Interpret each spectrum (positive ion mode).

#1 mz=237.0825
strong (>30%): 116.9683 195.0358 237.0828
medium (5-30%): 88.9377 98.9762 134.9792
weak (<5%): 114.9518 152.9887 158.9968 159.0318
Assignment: Likely calcium adduct ion: CaC8H21O3S+. RT = 3.7 min

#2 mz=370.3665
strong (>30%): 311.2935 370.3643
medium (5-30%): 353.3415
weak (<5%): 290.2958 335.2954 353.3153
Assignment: Precursor loses NH3 to 353.3415, C3H9N to 311.2935. Ranked ion formulas (unconfirmed): C23H48NO2+, score 0.93. Top candidate: [M+H]+ of C23H47NO2. Assuming C23H48NO2+: peaks explained: 353.3415 C23H45O2+, 311.2935 C20H39O2+. RT = 2.7 min

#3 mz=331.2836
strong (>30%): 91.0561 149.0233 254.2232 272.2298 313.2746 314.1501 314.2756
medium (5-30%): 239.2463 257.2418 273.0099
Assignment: The ion is C19H39O4+. This scan alone may not settle the call. Some main peaks are unassigned, so the spectrum may be mixed. RT = 2.7 min

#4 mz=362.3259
strong (>30%): 327.2893 [C20H39O3+] 345.2997 [C20H41O4+]
medium (5-30%): 253.2528 [C17H33O+] 271.2633 [C17H35O2+] 362.3267 [C20H44NO4+ (precursor)]
weak (<5%): 57.0731 71.0879 85.1028 95.0871 109.1021
Assignment: Probably MG 17:0, C20H40O4, as [M+NH4]+. RT = 3.2 min

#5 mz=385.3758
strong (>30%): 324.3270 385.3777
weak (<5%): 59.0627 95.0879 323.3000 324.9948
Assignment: Ranked ion formulas (unconfirmed): C23H49N2O2+, score 0.36. RT = 2.7 min

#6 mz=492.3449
strong (>30%): 269.1530 [C18H21O2+] 325.2159 [C22H29O2+] 492.3442 [C32H46NO3+ (precursor)]
medium (5-30%): 163.1125 [C11H15O+] 175.1118 [C12H15O+] 213.0906 [C14H13O2+] 419.2466 475.2985
weak (<5%): 307.1115 363.1727
Assignment: Likely formula C32H42O3 ([M+NH4]+, ion C32H46NO3+). RT = 3.2 min.
Ranked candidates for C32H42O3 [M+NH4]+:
7% 1-[1,1-bis(4-butoxyphenyl)ethyl]-4-butoxybenzene, CCCCOc1ccc(C(C)(c2ccc(OCCCC)cc2)c2ccc(OCCCC)cc2)cc1
5% CC(C)(C)c1ccc(O)c(Cc2cc(C(C)(C)C)cc(Cc3cc(C(C)(C)C)ccc3O)c2O)c1
88% not listed

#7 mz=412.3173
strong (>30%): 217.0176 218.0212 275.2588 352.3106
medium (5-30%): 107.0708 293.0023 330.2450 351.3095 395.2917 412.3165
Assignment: Precursor loses NH3 to 395.2917. By mass alone: 107.0708 C4H11O3+. RT = 3.2 min

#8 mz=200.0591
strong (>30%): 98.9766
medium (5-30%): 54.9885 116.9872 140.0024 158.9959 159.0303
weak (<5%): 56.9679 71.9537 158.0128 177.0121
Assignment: Likely calcium adduct ion: CaC7H14NO3+. RT = 3.6 min

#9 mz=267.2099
strong (>30%): 267.2118 [C20H27+ (precursor)]
medium (5-30%): 119.0852 [C9H11+] 145.1011 [C11H13+] 155.0860 [C12H11+] 157.0991 169.1014 [C13H13+] 183.1161 [C14H15+] 185.1316 [C14H17+] 197.1308 211.1494 [C16H19+]
Assignment: The ion is C20H27+. RT = 2.8 min

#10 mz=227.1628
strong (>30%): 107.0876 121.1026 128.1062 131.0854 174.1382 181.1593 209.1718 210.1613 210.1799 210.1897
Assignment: Best ion formula, uncertain: C13H23O3+. Some main peaks are unassigned, so the spectrum may be mixed. RT = 3.4 min

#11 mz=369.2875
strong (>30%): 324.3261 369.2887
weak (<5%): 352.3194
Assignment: Best ion formula, uncertain: C20H43NaO2P+. This ion alone may not settle the call. RT = 3.3 min

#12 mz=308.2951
strong (>30%): 291.2669 [C20H35O+] 308.2951 [C20H38NO+ (precursor)]
medium (5-30%): 81.0713 83.0871 95.0870 97.1018 [C7H13+] 116.9679 161.1324 [C12H17+] 195.0357 273.2581 [C20H33+]
Assignment: Best ion formula, uncertain: C20H38NO+. This scan alone may not settle the call. RT = 3.0 min

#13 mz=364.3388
strong (>30%): 347.3166 [C20H43O4+]
medium (5-30%): 89.0612 133.0858 151.0960 [C6H15O4+] 304.2629 329.2634
weak (<5%): 57.0726 71.0857 85.1019 285.2768
Assignment: [M+NH4]+ of C20H42O4; a weak lead is 2-[2-(2-tetradecoxyethoxy)ethoxy]ethanol, CCCCCCCCCCCCCCOCCOCCOCCO or something close to it. Class: Organooxygen compounds. RT = 2.9 min.
Ranked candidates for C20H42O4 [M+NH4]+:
67% 2-[2-(2-tetradecoxyethoxy)ethoxy]ethanol, CCCCCCCCCCCCCCOCCOCCOCCO
33% not listed

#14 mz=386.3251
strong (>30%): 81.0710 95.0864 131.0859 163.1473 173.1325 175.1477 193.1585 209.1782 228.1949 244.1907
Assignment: Ranked ion formulas (unconfirmed): C22H44NO4+, score 0.87. Assuming C22H44NO4+: main product ions: 244.1907 C13H26NO3+, 228.1949 C13H26NO2+, 193.1585 C13H21O+, 175.1477 C13H19+, 173.1325 C13H17+, 163.1473 C12H19+, 131.0859 C10H11+, 95.0864 C7H11+, 81.0710 C6H9+. RT = 3.1 min

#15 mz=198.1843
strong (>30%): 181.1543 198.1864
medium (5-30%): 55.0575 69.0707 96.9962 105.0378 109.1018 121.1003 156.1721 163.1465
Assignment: Best ion formula, uncertain: C12H24NO+. RT = 3.3 min

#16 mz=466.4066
strong (>30%): 449.3838 [C25H53O6+] 466.4069 [C25H56NO6+ (precursor)]
medium (5-30%): 89.0602 133.0845 195.0376 239.1479 [C10H23O6+] 406.2325
weak (<5%): 343.0109 343.3207 448.3474
Assignment: Likely formula C25H52O6 ([M+NH4]+, ion C25H56NO6+). This scan alone may not settle the call. RT = 3.2 min.
Ranked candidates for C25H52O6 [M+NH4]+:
36% CCCCCCCCCCCCCCCOCCOCCOCCOCCOCCO
4% CC(C)CCCC(C)CCCC(C)CCOCCOCCOCCOCCOCCO
60% not listed

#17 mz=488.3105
strong (>30%): 445.2682 [C21H43NaO6P+] 488.3083 [C23H48NNaO6P+ (precursor)]
medium (5-30%): 176.9932 [C3H7NaO5P+] 427.2704
weak (<5%): 195.0088 195.0384 314.9831 359.2132 365.3040 [C21H42NaO3+] 427.2415
Assignment: Tentatively the lipid LPE O-18:1 (C23H48NO6P, [M+Na]+). RT = 2.9 min

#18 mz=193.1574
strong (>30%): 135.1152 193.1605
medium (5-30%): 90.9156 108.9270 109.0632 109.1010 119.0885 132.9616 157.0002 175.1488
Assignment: Precursor loses H2O to 175.1488. By mass alone: 109.1010 C8H13+. RT = 2.7 min

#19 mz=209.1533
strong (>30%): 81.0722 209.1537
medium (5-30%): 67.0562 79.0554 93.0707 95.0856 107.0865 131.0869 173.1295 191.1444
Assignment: The ion is C13H21O2+. This scan alone may not settle the call. RT = 3.1 min

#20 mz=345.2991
strong (>30%): 253.2528 [C17H33O+] 327.2913 [C20H39O3+]
medium (5-30%): 57.0729 71.0876 85.1017 [C6H13+] 95.0863 [C7H11+] 271.2639 [C17H35O2+] 328.0826 345.3031 [C20H41O4+ (precursor)]
weak (<5%): 109.1026
Assignment: Tentatively the lipid MG 17:0 (C20H40O4, [M+H]+). RT = 3.2 min

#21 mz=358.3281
strong (>30%): 281.2484 [C18H33O2+] 299.2582 [C18H35O3+] 341.0944 341.3034 [C21H41O3+]
medium (5-30%): 71.0908 155.1432 [C10H19O+] 245.2264 [C18H29+] 253.2508 [C17H33O+] 256.9647 263.2386 [C18H31O+]
Assignment: Best ion formula, uncertain: C21H44NO3+. RT = 3.5 min

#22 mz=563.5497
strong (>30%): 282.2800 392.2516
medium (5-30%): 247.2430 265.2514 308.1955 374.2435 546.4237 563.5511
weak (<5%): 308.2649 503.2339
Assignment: Best ion formula, uncertain: C36H71N2O2+. This ion alone may not settle the call. RT = 2.8 min

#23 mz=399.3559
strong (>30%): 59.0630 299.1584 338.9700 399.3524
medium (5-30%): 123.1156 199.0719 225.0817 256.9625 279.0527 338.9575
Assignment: Best ion formula, uncertain: C23H47N2O3+. The call may need more than this one scan. RT = 3.4 min

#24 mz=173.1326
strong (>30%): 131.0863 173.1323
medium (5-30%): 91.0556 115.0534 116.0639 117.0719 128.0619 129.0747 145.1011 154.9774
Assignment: Best ion formula, uncertain: C13H17+. This scan alone may not settle the call. RT = 3.1 min

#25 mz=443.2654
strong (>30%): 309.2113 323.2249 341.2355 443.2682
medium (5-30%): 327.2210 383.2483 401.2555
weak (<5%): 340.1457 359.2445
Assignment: Precursor loses C2H4O2 to 383.2483. Ranked ion formulas (unconfirmed): C20H45O6P2+, score 0.19. RT = 3.2 min

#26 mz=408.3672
strong (>30%): 391.3413 [C22H47O5+]
medium (5-30%): 89.0605 133.0857 149.0233 195.1229 [C8H19O5+] 408.3668 [C22H50NO5+ (precursor)]
weak (<5%): 177.1124 251.0469 373.3021 391.2833
Assignment: [M+NH4]+ of C22H46O5; a weak lead is 2-[2-[2-(2-tetradecoxyethoxy)ethoxy]ethoxy]ethanol, CCCCCCCCCCCCCCOCCOCCOCCOCCO or something close to it. Class: Organooxygen compounds. RT = 2.8 min.
Ranked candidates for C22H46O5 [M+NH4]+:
61% 2-[2-[2-(2-tetradecoxyethoxy)ethoxy]ethoxy]ethanol, CCCCCCCCCCCCCCOCCOCCOCCOCCO
39% not listed

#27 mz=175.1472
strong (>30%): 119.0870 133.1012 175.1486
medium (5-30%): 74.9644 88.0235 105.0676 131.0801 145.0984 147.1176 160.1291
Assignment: The ion is C13H19+. This scan alone may not settle the call. RT = 2.7 min

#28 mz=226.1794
strong (>30%): 173.1311 226.1796 [C13H24NO2+ (precursor)]
medium (5-30%): 67.0552 [C5H7+] 79.0557 81.0712 95.0870 131.0852 [C10H11+] 191.1433 [C13H19O+] 208.1697 [C13H22NO+] 209.1529 [C13H21O2+]
Assignment: The ion is C13H24NO2+. RT = 3.1 min

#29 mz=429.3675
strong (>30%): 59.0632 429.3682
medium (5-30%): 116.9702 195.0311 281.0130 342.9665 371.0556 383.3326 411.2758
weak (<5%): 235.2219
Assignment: The ion is C24H49N2O4+. This ion alone may not settle the call. RT = 3.6 min

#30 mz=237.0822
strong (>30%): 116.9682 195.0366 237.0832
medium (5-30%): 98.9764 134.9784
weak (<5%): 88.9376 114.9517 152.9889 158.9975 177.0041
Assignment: Likely calcium adduct ion: CaC8H21O3S+. RT = 3.0 min

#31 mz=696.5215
strong (>30%): 309.2802 [C20H37O2+] 696.5272 [C36H74NO11+ (precursor)]
medium (5-30%): 563.5389 679.4952 [C36H71O11+]
weak (<5%): 133.0850 177.1078 195.0334 265.1738 454.4227
Assignment: [M+NH4]+ of C36H70O11; a weak lead is CCCCCCCCC=CCCCCCCCC(=O)OCCOCCOCCOCCOCCOCCOCCOCCOCCO or something close to it. Class: Fatty Acyls. RT = 3.0 min.
Ranked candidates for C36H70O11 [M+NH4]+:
58% CCCCCCCCC=CCCCCCCCC(=O)OCCOCCOCCOCCOCCOCCOCCOCCOCCO
42% not listed

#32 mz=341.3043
strong (>30%): 281.2467 [C18H33O2+] 299.2592 [C18H35O3+] 341.3031 [C21H41O3+ (precursor)]
medium (5-30%): 59.0631 117.0197 165.0648 247.0470 251.0525 253.2459 259.0649
Assignment: The ion is C21H41O3+. This scan alone may not settle the call. RT = 3.5 min

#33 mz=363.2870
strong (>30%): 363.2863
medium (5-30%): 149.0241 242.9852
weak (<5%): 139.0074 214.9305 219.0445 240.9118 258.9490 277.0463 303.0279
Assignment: Best ion formula, uncertain: C21H40NaO3+. This ion alone may not settle the call. RT = 3.5 min

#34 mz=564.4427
strong (>30%): 309.2778 [C20H37O2+]
medium (5-30%): 547.4138 547.4312
weak (<5%): 133.0821 369.3798 370.3542 375.2537 547.4772
Assignment: [M+NH4]+ of C30H58O8; a weak lead is CCCCCCCCC=CCCCCCCCC(=O)OCCOCCOCCOCCOCCOCCO or something close to it. Class: Fatty Acyls. This scan alone may not settle the call. RT = 3.1 min.
Ranked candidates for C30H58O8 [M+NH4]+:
69% CCCCCCCCC=CCCCCCCCC(=O)OCCOCCOCCOCCOCCOCCO
31% not listed

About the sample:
Species: Mus musculus
Genotype: db/db diabetic
Health: diabetic
Material: Retina
Method: positive ion mode
Title: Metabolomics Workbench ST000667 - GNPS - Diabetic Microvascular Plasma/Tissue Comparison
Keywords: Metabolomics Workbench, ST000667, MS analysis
